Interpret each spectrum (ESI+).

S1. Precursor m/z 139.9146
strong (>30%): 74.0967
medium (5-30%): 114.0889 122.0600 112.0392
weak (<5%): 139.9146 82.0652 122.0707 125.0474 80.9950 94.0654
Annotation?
Likely inorganic or metal-containing ion. This scan alone may not settle the call. Retention 0.3 min.

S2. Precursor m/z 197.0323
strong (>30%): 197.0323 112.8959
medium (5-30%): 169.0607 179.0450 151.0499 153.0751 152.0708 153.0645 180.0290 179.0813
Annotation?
Composition C6H10KN2O3+; not identified further. This ion alone may not settle the call. Retention 0.3 min.

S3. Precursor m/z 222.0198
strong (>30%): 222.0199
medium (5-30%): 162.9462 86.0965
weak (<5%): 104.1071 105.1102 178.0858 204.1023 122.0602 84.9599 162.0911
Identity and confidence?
[M+K]+ of C5H13NO4S, probably choline sulfate, C[N+](C)(C)CCOS(=O)(=O)[O-]. This scan alone may not settle the call. Retention 0.3 min.
Possible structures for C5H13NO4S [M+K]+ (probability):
choline sulfate, C[N+](C)(C)CCOS(=O)(=O)[O-] 73%
other 27%
Peak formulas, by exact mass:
m/z 222.0199 C5H13KNO4S+ (precursor)
m/z 162.9462 C2H4KO4S+ (loss of C3H9N)
m/z 86.0965 C5H12N+

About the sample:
Source given for the study: environmental samples
MS platform: Q Exactive
Method: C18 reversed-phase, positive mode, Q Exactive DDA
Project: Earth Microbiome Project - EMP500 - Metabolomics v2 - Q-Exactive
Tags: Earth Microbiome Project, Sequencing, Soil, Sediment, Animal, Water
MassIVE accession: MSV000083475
